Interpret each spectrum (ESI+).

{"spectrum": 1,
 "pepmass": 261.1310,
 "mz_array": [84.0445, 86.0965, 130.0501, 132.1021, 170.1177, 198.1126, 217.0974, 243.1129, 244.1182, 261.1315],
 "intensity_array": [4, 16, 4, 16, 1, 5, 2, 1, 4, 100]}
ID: Low-mass fragments fit 170.1177 C9H16NO2+, 132.1021 C6H14NO2+, 86.0965 C5H12N+, 84.0445 C4H6NO+. Often a marker: 86.0965 (leucine or isoleucine immonium), 84.0445 (glutamate or glutamine fragment); isomers are possible. Retention time: 7.4 min.

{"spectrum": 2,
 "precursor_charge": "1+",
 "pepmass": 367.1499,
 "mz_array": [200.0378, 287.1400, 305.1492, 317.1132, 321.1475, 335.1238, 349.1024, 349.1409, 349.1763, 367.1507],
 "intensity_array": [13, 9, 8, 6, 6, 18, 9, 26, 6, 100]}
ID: Ion formula probably C17H23N2O7+. Retention time: 7.8 min.
Peak assignments: 367.1507: C17H23N2O7+ (precursor) | 335.1238: C16H19N2O6+ (CH4O lost) | 317.1132: C16H17N2O5+ (CH6O2 lost) | 305.1492: C16H21N2O4+ (CH2O3 lost) | 287.1400: C16H19N2O3+ (CH4O4 lost)

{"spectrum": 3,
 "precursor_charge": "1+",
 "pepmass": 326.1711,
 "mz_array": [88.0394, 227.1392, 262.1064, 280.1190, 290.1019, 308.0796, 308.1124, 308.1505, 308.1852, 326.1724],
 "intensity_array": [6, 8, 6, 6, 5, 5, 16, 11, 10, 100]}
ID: Low-mass fragments fit 88.0394 C3H6NO2+. Retention time: 7.5 min.

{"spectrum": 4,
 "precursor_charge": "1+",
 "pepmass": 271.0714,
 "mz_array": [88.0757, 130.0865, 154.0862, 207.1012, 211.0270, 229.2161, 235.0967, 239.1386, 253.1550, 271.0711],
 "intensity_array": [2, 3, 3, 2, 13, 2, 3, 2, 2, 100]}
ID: Low-mass fragments fit 88.0757 C4H10NO+. Ranked ion formulas (unconfirmed): C14H11N2O4+, score 0.88. The first would be C14H10N2O4 as [M+H]+. Retention time: 7.7 min.

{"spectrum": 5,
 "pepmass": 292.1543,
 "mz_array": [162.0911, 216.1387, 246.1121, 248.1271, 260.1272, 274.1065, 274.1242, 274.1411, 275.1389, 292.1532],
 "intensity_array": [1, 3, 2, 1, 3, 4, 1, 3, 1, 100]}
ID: Ion formula probably C16H22NO4+. A better scan would help confirm this. Retention time: 7.4 min.

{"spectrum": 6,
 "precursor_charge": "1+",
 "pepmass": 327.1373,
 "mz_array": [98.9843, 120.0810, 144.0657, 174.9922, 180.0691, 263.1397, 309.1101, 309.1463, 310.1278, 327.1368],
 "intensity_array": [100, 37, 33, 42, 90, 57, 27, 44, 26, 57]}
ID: Low-mass fragments fit 144.0657 C6H10NO3+, 120.0810 C8H10N+. Often a marker: 120.0810 (phenylalanine immonium); isomers are possible. Retention time: 7.7 min.

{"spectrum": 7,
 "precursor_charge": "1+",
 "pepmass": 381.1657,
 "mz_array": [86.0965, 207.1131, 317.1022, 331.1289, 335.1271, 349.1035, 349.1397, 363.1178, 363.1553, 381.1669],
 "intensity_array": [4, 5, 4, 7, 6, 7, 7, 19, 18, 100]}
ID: Mass differences fit H2O to 363.1553, CH4O to 349.1397. Low-mass fragments fit 86.0965 C5H12N+. Often a marker: 86.0965 (leucine or isoleucine immonium); isomers are possible. Retention time: 7.6 min.

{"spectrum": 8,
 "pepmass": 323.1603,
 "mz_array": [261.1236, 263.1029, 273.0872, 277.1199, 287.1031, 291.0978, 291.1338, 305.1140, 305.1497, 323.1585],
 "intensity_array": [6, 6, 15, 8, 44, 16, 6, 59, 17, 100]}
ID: Ion formula probably C16H23N2O5+. This spectrum alone may not be enough to confirm it. Retention time: 7.5 min.

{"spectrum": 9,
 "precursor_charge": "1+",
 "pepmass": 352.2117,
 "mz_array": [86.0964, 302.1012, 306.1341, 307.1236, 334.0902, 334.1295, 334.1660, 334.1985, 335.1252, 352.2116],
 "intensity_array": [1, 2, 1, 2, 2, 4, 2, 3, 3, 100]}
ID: Ion formula probably C19H30NO5+. Another ion of the same compound would help confirm this. Retention time: 7.8 min.

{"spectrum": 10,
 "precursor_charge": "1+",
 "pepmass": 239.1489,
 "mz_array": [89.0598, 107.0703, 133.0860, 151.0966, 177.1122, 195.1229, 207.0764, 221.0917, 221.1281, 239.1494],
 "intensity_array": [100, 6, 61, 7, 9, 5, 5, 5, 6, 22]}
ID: Likely pentaethylene glycol, OCCOCCOCCOCCOCCO (C10H22O6, [M+H]+). Retention time: 7.3 min.
Peak assignments: 239.1494: C10H23O6+ (precursor) | 195.1229: C8H19O5+ (C2H4O lost) | 177.1122: C8H17O4+ (*CCOCCOCCOCCO) | 151.0966: C6H15O4+ (*OCCOCCOCCO) | 133.0860: C6H13O3+ (*CCOCCOCCO) | 107.0703: C4H11O3+ (*OCCOCCO) | 89.0598: C4H9O2+ (*CCOCCO)
Chance of each structure for C10H22O6 [M+H]+: pentaethylene glycol, OCCOCCOCCOCCOCCO: 0.88 | none of these: 0.12

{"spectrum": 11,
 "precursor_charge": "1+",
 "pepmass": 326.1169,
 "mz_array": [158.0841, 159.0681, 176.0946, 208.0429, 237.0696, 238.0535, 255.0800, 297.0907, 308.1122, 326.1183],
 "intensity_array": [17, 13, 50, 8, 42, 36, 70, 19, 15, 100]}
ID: C14H20N3O4S+; most likely C14H19N3O4S as [M+H]+. No structure assigned. Retention time: 7.6 min.
Peak assignments: 326.1183: C14H20N3O4S+ (precursor) | 297.0907: C13H17N2O4S+ (CH3N lost) | 255.0800: C11H15N2O3S+ (C3H5NO lost) | 238.0535: C11H12NO3S+ (C3H8N2O lost) | 237.0696: C11H13N2O2S+ (C3H7NO2 lost) | 208.0429: C10H10NO2S+ (C4H10N2O2 lost) | 176.0946: C10H12N2O+• | 159.0681: C10H9NO+• | 158.0841: C10H10N2+•

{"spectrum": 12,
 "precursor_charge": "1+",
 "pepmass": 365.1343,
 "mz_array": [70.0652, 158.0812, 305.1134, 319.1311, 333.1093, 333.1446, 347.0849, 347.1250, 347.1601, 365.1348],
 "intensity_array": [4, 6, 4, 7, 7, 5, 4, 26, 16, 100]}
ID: Ion formula probably C17H21N2O7+. Retention time: 7.4 min.
Peak assignments: 365.1348: C17H21N2O7+ (precursor) | 347.1250: C17H19N2O6+ (H2O lost) | 333.1093: C16H17N2O6+ (CH4O lost) | 305.1134: C15H17N2O5+ (C2H4O2 lost) | 158.0812: C7H12NO3+ | 70.0652: C4H8N+

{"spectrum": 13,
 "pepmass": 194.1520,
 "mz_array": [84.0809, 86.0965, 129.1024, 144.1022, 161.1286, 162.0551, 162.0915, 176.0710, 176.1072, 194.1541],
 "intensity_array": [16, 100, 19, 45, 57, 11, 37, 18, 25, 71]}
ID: C12H20NO+; most likely C12H19NO as [M+H]+. No structure assigned. Retention time: 7.4 min.

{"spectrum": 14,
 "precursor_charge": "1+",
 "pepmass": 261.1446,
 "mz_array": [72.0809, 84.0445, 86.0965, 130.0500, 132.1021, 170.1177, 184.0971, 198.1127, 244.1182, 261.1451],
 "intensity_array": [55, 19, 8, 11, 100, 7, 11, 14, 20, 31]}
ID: Tentatively gamma-Glutamylleucine, CC(C)CC(NC(=O)CCC(N)C(=O)O)C(=O)O or a related isomer (C11H20N2O5, [M+H]+). Likely class: Carboxylic acids and derivatives. Retention time: 7.7 min.
Peak assignments: 261.1451: C11H21N2O5+ (precursor) | 244.1182: C11H18NO5+ (NH3 lost) | 198.1127: C10H16NO3+ (CH5NO2 lost) | 184.0971: C9H14NO3+ (C2H7NO2 lost) | 170.1177: C9H16NO2+ (C2H5NO3 lost) | 132.1021: C6H14NO2+ (C5H7NO3 lost) | 130.0500: C5H8NO3+ (C6H13NO2 lost) | 86.0965: C5H12N+ (C6H9NO5 lost) | 84.0445: C4H6NO+ (C7H15NO4 lost) | 72.0809: C4H10N+ (C7H11NO5 lost)

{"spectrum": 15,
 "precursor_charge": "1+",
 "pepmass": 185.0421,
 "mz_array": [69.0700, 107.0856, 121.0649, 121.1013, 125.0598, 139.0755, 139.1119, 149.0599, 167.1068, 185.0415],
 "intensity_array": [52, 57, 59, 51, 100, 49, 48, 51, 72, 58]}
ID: Unassigned. Retention time: 7.4 min.

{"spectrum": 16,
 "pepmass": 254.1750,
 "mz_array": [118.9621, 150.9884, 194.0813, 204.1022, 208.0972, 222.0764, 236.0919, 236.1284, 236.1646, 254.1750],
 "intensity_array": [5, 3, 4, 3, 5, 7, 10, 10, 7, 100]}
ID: Ion formula probably C14H24NO3+. This spectrum alone may not be enough to confirm it. Retention time: 7.7 min.

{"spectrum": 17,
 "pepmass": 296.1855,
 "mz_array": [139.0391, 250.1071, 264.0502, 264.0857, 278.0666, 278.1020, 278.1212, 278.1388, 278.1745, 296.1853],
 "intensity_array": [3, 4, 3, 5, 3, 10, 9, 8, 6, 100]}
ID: Mass differences fit H2O to 278.1745. Low-mass fragments fit 139.0391 C7H7O3+. Retention time: 7.8 min.

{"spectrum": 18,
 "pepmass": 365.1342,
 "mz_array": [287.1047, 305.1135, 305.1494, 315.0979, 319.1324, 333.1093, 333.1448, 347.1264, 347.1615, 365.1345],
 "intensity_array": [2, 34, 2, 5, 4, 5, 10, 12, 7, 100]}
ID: Ion formula probably C17H21N2O7+. Retention time: 7.8 min.
Peak assignments: 365.1345: C17H21N2O7+ (precursor) | 333.1093: C16H17N2O6+ (CH4O lost) | 315.0979: C16H15N2O5+ (CH6O2 lost) | 305.1135: C15H17N2O5+ (C2H4O2 lost)

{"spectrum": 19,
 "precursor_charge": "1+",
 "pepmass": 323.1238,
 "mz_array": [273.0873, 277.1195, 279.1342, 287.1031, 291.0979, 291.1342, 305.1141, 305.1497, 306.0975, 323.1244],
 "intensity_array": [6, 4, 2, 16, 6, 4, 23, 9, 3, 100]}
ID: C15H19N2O6+; most likely C15H18N2O6 as [M+H]+. No structure assigned. Retention time: 7.4 min.
Peak assignments: 323.1244: C15H19N2O6+ (precursor) | 306.0975: C15H16NO6+ (NH3 lost) | 305.1141: C15H17N2O5+ (H2O lost) | 291.0979: C14H15N2O5+ (CH4O lost) | 287.1031: C15H15N2O4+ (2 H2O lost) | 279.1342: C14H19N2O4+ (CO2 lost) | 277.1195: C14H17N2O4+ (CH2O2 lost) | 273.0873: C14H13N2O4+ (CH6O2 lost)

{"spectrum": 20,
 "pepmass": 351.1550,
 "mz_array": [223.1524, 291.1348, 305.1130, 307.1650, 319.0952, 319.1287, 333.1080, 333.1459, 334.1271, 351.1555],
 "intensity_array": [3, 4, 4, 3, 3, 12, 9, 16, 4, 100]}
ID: Ion formula probably C17H23N2O6+. Retention time: 7.8 min.
Peak assignments: 351.1555: C17H23N2O6+ (precursor) | 333.1459: C17H21N2O5+ (H2O lost) | 319.1287: C16H19N2O5+ (CH4O lost) | 307.1650: C16H23N2O4+ (CO2 lost) | 305.1130: C15H17N2O5+ (C2H6O lost) | 291.1348: C15H19N2O4+ (C2H4O2 lost)

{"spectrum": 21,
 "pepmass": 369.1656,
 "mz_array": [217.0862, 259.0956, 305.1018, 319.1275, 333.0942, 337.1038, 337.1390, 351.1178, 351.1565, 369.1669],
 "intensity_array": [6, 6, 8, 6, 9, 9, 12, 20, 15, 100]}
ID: Ion formula probably C17H25N2O7+. Another ion of the same compound would help confirm this. Retention time: 7.7 min.
Peak assignments: 369.1669: C17H25N2O7+ (precursor) | 351.1565: C17H23N2O6+ (H2O lost) | 337.1390: C16H21N2O6+ (CH4O lost) | 305.1018: C16H17O6+ (CH8N2O lost) | 217.0862: C13H13O3+ (C4H12N2O4 lost)

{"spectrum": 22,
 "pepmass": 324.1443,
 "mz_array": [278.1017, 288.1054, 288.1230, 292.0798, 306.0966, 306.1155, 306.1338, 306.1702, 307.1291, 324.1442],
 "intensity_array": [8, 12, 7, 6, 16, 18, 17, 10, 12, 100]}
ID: Ion formula probably C16H22NO6+. This spectrum alone may not be enough to confirm it. Retention time: 7.6 min.

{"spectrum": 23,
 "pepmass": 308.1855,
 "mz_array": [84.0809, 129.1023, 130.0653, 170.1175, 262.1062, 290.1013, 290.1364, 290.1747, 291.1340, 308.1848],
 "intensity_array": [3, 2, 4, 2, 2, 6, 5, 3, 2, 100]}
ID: Ion formula probably C17H26NO4+. A better scan would help confirm this. Retention time: 7.8 min.

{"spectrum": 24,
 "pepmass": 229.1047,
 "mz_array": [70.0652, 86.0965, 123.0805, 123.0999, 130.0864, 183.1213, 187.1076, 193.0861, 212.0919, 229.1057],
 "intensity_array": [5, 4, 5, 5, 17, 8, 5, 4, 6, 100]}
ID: Low-mass fragments fit 86.0965 C5H12N+, 70.0652 C4H8N+. Often a marker: 86.0965 (leucine or isoleucine immonium), 70.0652 (proline immonium); isomers are possible. Retention time: 7.7 min.

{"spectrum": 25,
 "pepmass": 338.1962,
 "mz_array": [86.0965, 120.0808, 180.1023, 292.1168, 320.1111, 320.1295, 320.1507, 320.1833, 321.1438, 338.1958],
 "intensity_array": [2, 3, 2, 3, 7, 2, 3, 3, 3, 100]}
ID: Composition C18H28NO5+; not identified further. Another ion of the same compound would help confirm this. Retention time: 7.6 min.

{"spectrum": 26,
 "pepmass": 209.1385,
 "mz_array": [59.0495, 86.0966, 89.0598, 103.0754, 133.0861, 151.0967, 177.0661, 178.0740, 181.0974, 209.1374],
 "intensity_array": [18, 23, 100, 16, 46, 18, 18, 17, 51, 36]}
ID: Low-mass fragments fit 151.0967 C6H15O4+, 133.0861 C6H13O3+, 103.0754 C5H11O2+, 89.0598 C4H9O2+, 86.0966 C5H12N+, 59.0495 C3H7O+. Often a marker: 133.0861 (polyethylene glycol unit), 89.0598 (polyethylene glycol unit), 86.0966 (leucine or isoleucine immonium); isomers are possible. Retention time: 7.6 min.

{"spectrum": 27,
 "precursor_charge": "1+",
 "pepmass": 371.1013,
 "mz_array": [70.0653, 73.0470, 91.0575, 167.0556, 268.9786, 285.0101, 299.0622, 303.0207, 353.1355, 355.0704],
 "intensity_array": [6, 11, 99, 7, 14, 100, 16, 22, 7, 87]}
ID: Ion formula probably C15H19F3N2NaO2S+. Retention time: 7.6 min.
Peak assignments: 355.0704: C14H15F3N2NaO2S+ (CH4 lost) | 91.0575: C4H11S+ | 70.0653: C4H8N+

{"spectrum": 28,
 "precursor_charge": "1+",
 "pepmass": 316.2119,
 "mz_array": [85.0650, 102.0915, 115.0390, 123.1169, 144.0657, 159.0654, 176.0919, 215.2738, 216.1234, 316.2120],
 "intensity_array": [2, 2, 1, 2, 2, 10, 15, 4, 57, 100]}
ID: [M+H]+ of C16H29NO5; best candidate, uncertain: COC(=O)CCC(=O)OCCN1C(C)(C)CC(O)CC1(C)C. Retention time: 7.4 min.
Peak assignments: 316.2120: C16H30NO5+ (precursor) | 216.1234: C10H18NO4+ (C6H12O lost) | 176.0919: C7H14NO4+ (C9H16O lost) | 159.0654: C7H11O4+ (C9H19NO lost)
Chance of each structure for C16H29NO5 [M+H]+: COC(=O)CCC(=O)OCCN1C(C)(C)CC(O)CC1(C)C: 0.65 | C=C(CC(=O)OC)OOCCN1C(C)(C)CC(O)CC1(C)C: 0.06 | COC(=O)CCC(=O)OCCN1C(C)(C)CCC(O)C1(C)C: 0.03 | none of these: 0.26

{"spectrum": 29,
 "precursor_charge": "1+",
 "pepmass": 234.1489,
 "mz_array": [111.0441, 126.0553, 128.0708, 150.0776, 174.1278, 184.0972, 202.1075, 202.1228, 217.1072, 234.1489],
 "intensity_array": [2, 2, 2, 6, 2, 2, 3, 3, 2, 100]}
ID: Ion formula probably C14H20NO2+. Retention time: 7.4 min.

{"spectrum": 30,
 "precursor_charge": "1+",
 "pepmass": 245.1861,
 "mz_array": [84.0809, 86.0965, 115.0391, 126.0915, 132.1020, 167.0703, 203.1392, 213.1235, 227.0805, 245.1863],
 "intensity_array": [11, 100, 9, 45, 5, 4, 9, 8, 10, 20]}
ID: C12H25N2O3+; most likely C12H24N2O3 as [M+H]+. No structure assigned. Retention time: 7.7 min.
Peak assignments: 245.1863: C12H25N2O3+ (precursor) | 203.1392: C9H19N2O3+ (C3H6 lost) | 132.1020: C6H14NO2+ (C6H11NO lost) | 126.0915: C7H12NO+ (C5H13NO2 lost) | 115.0391: C5H7O3+ (C7H18N2 lost) | 86.0965: C5H12N+ (C7H13NO3 lost) | 84.0809: C5H10N+ (C7H15NO3 lost)

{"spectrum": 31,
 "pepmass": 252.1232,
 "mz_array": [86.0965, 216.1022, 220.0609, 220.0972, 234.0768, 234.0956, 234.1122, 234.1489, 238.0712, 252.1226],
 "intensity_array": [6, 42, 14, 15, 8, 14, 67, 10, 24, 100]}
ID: C13H18NO4+; most likely C13H17NO4 as [M+H]+. No structure assigned. Retention time: 7.6 min.
Peak assignments: 252.1226: C13H18NO4+ (precursor) | 234.1122: C13H16NO3+ (H2O lost) | 220.0972: C12H14NO3+ (CH4O lost) | 216.1022: C13H14NO2+ (2 H2O lost) | 86.0965: C5H12N+ (C8H6O4 lost)

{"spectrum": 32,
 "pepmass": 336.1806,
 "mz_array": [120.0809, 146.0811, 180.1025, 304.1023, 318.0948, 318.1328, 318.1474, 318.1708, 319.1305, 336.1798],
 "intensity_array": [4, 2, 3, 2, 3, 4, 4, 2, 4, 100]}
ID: Ion formula probably C18H26NO5+. Retention time: 7.6 min.

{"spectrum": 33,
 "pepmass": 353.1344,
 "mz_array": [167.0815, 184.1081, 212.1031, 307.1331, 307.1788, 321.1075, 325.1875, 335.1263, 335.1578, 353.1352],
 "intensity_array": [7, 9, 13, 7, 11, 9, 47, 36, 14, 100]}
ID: Ion formula probably C16H21N2O7+. A better scan would help confirm this. Retention time: 7.5 min.

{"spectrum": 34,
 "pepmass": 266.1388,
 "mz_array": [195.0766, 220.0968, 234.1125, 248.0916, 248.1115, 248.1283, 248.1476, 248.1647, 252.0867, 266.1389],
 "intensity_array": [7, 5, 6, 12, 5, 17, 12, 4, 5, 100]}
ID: Reads as calcium adduct ion (CaC11H25NO2Na+). Retention time: 7.7 min.

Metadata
Source given for the study: environmental samples
Preparation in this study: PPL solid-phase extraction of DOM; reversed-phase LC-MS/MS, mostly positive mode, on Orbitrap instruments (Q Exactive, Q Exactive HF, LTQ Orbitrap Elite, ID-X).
Method: laboratory 24
Material: algae extract 45% in marine DOM
Extract: PPL solid-phase extraction
Dataset: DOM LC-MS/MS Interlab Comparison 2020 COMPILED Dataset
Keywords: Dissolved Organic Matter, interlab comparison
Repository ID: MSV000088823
